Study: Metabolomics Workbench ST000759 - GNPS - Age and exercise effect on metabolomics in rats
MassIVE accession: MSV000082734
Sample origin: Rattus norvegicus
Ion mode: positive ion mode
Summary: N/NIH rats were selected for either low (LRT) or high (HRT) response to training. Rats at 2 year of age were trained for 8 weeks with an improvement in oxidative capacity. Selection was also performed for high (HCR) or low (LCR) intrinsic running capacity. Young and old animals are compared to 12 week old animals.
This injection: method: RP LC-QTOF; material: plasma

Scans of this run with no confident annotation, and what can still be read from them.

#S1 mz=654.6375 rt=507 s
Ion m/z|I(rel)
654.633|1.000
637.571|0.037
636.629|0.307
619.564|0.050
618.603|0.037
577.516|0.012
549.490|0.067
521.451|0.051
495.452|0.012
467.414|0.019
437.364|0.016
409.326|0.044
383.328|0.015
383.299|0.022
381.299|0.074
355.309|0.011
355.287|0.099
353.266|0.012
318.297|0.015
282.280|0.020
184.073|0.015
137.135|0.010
Precursor loses H2O to 636.629. Ranked ion formulas (unconfirmed): C41H84NO4+ 0.75. Top candidate: [M+H]+ of C41H83NO4. If C41H84NO4+: fragment formulas: 636.629 C41H82NO3+, 282.280 C18H36NO+. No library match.

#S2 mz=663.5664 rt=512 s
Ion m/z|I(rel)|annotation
663.569|0.914|C45H75O3+ precursor
645.636|0.320|
645.556|0.040|
615.634|0.028|
607.389|0.103|
576.419|0.028|
551.327|0.107|
549.462|0.039|
495.261|0.071|
477.447|0.058|C35H57+
439.203|0.041|
369.351|1.000|C27H45+
295.225|0.174|
279.291|0.060|
278.284|0.076|
277.216|0.103|C18H29O2+
259.232|0.024|
243.208|0.031|
233.228|0.026|
175.150|0.030|
161.132|0.041|C12H17+
135.117|0.037|
Ion C45H75O3+, likely [M+H]+ of C45H74O3; structure open. Estimated probability 0.97.

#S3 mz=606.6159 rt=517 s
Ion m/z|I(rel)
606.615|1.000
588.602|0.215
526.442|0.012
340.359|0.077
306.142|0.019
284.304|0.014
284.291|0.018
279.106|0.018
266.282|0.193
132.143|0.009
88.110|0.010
Composition C40H80NO2+; not identified further. Another ion of the same compound would help confirm this.

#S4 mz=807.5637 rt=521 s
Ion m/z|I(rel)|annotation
807.568|1.000|C45H80N2O8P+ precursor
790.659|0.037|
748.599|0.021|
748.553|0.016|C43H77N2O6P+•
748.494|0.045|C42H71NO8P+ (loss of C3H9N)
748.465|0.014|
747.507|0.030|C42H72N2O7P+ (loss of C3H8O)
747.474|0.013|
744.466|0.023|
722.481|0.013|
720.581|0.017|
651.448|0.008|C36H64N2O6P+
623.488|0.010|
602.510|0.016|
552.504|0.009|
508.397|0.012|
507.415|0.008|
496.438|0.008|C30H58NO4+
415.273|0.008|
185.071|0.011|C11H9N2O+
184.073|0.120|C5H15NO4P+
102.129|0.030|C6H16N+
Best ion formula, uncertain: C45H80N2O8P+.

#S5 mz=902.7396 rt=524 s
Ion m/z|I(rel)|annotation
885.720|0.220|C55H97O8+ (loss of NH3)
867.704|0.148|C55H95O7+ (loss of H2O + NH3)
843.620|0.170|
815.695|0.043|
719.638|0.028|
631.487|0.047|
629.476|1.000|C39H65O6+
611.466|0.024|
605.476|0.561|C37H65O6+
603.460|0.074|C37H63O6+
577.521|0.067|C37H69O4+
575.503|0.533|C37H67O4+
549.486|0.058|C35H65O4+
293.211|0.183|C18H29O3+
184.074|0.073|
Best ion formula, uncertain: C55H100NO8+.

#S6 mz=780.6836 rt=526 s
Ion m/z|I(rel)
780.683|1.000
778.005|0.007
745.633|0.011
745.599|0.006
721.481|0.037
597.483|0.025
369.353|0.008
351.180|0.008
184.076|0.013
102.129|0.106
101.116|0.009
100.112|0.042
Low-mass fragments fit 102.129 C6H16N+, 100.112 C6H14N+. Formula: undetermined. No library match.

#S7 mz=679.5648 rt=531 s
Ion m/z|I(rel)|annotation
661.695|0.120|
634.648|0.070|
581.526|0.112|
511.241|0.084|
370.347|0.126|
369.351|1.000|C27H45+
311.233|0.082|
311.216|0.074|
293.213|0.253|C18H29O3+
245.232|0.058|
219.211|0.055|C16H27+
189.158|0.038|
175.144|0.037|
147.112|0.045|
59.062|0.057|
Best ion formula, uncertain: C45H75O4+. Estimated probability 0.73.

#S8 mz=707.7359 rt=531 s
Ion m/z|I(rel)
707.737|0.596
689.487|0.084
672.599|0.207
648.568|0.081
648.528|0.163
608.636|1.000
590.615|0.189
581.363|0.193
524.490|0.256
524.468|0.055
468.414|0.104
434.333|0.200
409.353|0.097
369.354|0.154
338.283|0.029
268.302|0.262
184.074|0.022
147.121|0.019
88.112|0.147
Low-mass fragments fit 88.112 C5H14N+. Ranked ion formulas (unconfirmed): C46H95N2O2+ 0.37. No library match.

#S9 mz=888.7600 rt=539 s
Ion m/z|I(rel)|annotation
888.761|0.374|C55H102NO7+ precursor
870.753|0.010|
853.726|1.000|C55H97O6+ (loss of H2O + NH3)
835.715|0.044|C55H95O5+ (loss of 2 H2O + NH3)
599.502|0.056|C39H67O4+
597.487|0.133|
575.502|0.095|C37H67O4+
573.486|0.069|C37H65O4+
571.473|0.048|C37H63O4+
317.247|0.011|
261.222|0.031|
243.211|0.011|
Ion C55H102NO7+, likely [M+NH4]+ of C55H98O7; structure open. Likely class: Glycerolipids. Estimated probability 0.99.

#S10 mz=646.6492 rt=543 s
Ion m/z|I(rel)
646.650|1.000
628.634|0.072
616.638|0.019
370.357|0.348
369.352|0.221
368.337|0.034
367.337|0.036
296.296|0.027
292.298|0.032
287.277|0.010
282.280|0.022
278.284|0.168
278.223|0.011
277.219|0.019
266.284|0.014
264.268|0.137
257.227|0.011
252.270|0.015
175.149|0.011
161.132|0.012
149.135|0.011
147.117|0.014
Best ion formula, uncertain: C43H84NO2+.

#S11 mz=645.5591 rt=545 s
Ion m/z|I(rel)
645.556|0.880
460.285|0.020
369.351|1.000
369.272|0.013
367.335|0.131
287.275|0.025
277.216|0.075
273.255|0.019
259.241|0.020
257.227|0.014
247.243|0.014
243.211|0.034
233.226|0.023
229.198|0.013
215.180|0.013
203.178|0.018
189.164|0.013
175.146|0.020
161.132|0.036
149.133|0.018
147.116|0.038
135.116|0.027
Ranked ion formulas (unconfirmed): C45H73O2+ 0.79. If C45H73O2+: peaks explained: 369.351 C27H45+, 367.335 C27H43+, 277.216 C18H29O2+. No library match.

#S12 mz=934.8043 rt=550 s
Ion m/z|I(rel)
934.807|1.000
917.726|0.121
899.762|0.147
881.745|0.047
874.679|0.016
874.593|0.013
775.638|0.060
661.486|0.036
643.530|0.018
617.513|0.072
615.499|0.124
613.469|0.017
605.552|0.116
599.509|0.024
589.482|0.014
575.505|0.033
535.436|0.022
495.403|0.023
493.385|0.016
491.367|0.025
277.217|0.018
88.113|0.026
Best ion formula, uncertain: C57H108NO8+.

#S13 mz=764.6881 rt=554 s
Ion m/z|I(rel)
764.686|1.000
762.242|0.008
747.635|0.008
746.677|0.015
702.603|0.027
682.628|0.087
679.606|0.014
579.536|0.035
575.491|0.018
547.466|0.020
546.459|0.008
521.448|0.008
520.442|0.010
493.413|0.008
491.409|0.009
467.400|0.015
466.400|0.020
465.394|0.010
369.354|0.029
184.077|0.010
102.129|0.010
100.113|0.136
Low-mass fragments fit 102.129 C6H16N+, 100.113 C6H14N+. Formula: undetermined. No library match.

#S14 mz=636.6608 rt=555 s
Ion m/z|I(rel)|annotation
636.665|1.000|C42H86NO2+ precursor
618.657|0.245|C42H84NO+ (loss of H2O)
601.521|0.011|
368.390|0.065|C24H50NO+
354.375|0.006|
340.358|0.009|
296.331|0.008|
286.316|0.020|
268.299|0.189|C18H38N+
Tentatively N-[(2S,3R)-3-hydroxyoctadecan-2-yl]tetracosanamide, CCCCCCCCCCCCCCCCCCCCCCCC(=O)NC(C)C(O)CCCCCCCCCCCCCCC or a related isomer (C42H85NO2, [M+H]+). Estimated probability 0.53.
Ranked candidates for C42H85NO2 [M+H]+: 0.53 N-[(2S,3R)-3-hydroxyoctadecan-2-yl]tetracosanamide, CCCCCCCCCCCCCCCCCCCCCCCC(=O)NC(C)C(O)CCCCCCCCCCCCCCC; 0.05 N-(1-hydroxyoctadecan-2-yl)tetracosanamide, CCCCCCCCCCCCCCCCCCCCCCCC(=O)NC(CO)CCCCCCCCCCCCCCCC; 0.42 none of these

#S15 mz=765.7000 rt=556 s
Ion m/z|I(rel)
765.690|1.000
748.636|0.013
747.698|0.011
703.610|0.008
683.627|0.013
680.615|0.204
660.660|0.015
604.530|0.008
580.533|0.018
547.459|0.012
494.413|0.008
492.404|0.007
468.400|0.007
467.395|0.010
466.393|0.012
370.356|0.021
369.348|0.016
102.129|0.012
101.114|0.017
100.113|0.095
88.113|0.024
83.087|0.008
Low-mass fragments fit 100.113 C6H14N+, 88.113 C5H14N+. Formula: undetermined. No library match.

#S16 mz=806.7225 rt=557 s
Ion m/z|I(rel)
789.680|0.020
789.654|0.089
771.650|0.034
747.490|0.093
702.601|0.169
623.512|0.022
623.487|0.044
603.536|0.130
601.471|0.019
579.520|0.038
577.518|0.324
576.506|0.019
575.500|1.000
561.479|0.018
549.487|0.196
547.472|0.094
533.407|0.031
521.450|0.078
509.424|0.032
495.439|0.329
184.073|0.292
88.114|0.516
Composition C50H96NO6+; not identified further.

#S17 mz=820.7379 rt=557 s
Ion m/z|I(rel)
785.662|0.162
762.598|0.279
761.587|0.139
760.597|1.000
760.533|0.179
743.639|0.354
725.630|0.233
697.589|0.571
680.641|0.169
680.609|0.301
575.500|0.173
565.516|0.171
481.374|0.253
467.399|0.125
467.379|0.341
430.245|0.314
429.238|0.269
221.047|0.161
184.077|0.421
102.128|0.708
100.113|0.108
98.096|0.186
Low-mass fragments fit 102.128 C6H16N+, 100.113 C6H14N+, 98.096 C6H12N+. Formula: undetermined. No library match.

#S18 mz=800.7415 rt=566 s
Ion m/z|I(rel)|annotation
800.749|0.318|C52H98NO4+ precursor
793.622|0.039|
783.651|0.065|
782.736|1.000|C52H96NO3+ (loss of H2O)
782.591|0.052|
782.549|0.065|
718.602|0.813|
715.568|0.058|
611.505|0.054|
599.505|0.134|
577.521|0.126|C37H69O4+
561.497|0.092|
543.442|0.065|
527.406|0.064|
520.506|0.146|
503.413|0.077|C32H55O4+
502.498|0.215|C34H64NO+
481.433|0.133|
479.408|0.088|C30H55O4+
392.284|0.108|
264.270|0.234|C18H34N+
184.074|0.287|C9H12O4+•
Ion C52H98NO4+, likely [M+H]+ of C52H97NO4; structure open. This scan alone may not settle the call. Estimated probability 0.76.
Ranked candidates for C52H97NO4 [M+H]+: 0.13 CCCCCC=CCC=CCCCCCCCC(=O)OCC(NC(=O)CCCCCCCCCCCCCCC)C(O)C=CCCCCCCCCCCCCC (in silico); 0.87 none of these

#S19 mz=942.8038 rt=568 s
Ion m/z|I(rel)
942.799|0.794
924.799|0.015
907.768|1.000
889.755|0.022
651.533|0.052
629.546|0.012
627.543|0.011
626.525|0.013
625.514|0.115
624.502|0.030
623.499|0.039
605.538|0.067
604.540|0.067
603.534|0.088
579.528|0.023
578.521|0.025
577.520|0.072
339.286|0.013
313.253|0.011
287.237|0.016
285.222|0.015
Best ion formula, uncertain: C59H106NO7+. The selected precursor is its M+2 isotope peak. Estimated probability 0.59.

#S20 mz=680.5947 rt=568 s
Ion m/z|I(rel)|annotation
663.568|0.858|C45H75O3+ (loss of NH3)
663.451|0.225|
607.387|0.046|
551.330|0.040|
551.305|0.014|
495.266|0.040|
369.351|1.000|C27H45+
368.180|0.011|
295.227|0.358|C18H31O3+
277.216|0.126|C18H29O2+
273.255|0.020|
259.242|0.021|
257.229|0.012|
247.247|0.011|
243.215|0.014|
233.228|0.012|
215.177|0.016|
179.142|0.023|
175.147|0.022|
161.132|0.035|
147.116|0.028|
135.118|0.018|
Tentatively CCCc1oc(CCCCCCCCC(=O)OC2CCC3(C)C(=CCC4C3CCC3(C)C(C(C)CCCC(C)C)CCC43)C2)c(C)c1C or a related isomer (C45H74O3, [M+NH4]+). Estimated probability 0.53.
Ranked candidates for C45H74O3 [M+NH4]+: 0.14 CCCCCc1oc(CCCCCCC(=O)OC2CCC3(C)C(=CCC4C3CCC3(C)C(C(C)CCCC(C)C)CCC43)C2)c(C)c1C; 0.10 CCCc1oc(CCCCCCCCC(=O)OC2CCC3(C)C(=CCC4C3CCC3(C)C(C(C)CCCC(C)C)CCC43)C2)c(C)c1C; 0.76 none of these

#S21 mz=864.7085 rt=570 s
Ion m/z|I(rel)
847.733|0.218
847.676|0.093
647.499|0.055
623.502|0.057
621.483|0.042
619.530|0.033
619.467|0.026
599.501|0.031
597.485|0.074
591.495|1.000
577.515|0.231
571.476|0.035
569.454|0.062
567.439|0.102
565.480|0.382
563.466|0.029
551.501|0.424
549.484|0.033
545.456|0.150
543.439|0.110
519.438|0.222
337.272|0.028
Composition C55H94NO6+; not identified further. This scan alone may not settle the call.

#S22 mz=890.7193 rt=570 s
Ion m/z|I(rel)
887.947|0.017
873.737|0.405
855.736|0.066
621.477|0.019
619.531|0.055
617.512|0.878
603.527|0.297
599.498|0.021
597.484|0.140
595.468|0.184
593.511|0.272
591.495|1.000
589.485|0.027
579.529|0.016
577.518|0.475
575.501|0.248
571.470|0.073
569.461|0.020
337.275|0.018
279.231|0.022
Composition C57H96NO6+; not identified further.
